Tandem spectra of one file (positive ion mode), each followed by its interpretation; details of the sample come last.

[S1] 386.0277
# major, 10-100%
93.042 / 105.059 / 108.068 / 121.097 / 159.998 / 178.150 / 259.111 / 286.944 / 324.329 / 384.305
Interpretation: Fragments with one fitting formula: 121.097 C4H13N2O2+. RT = 413 s

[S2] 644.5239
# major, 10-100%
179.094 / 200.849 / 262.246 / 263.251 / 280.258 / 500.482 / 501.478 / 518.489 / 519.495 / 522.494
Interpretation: Unassigned. RT = 489 s

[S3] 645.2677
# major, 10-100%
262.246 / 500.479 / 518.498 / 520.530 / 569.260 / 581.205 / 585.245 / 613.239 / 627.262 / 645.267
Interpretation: Ion formula probably C36H38N4NaO6+. This ion alone may not settle the call. RT = 514 s

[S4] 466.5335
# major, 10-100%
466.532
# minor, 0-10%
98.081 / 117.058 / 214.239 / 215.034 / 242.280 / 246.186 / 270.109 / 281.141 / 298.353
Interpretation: Ion formula probably C32H68N+. This scan alone may not settle the call. RT = 552 s

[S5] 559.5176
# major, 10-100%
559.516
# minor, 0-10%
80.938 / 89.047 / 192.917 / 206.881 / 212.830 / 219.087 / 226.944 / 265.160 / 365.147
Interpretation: Ion formula probably C34H68N2NaO2+. This ion alone may not settle the call. RT = 730 s

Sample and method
Species named by the depositors: Porites
MS platform: maXis
Method: maXis QTOF
Data set: Coral Interface Metabolomics
Accession: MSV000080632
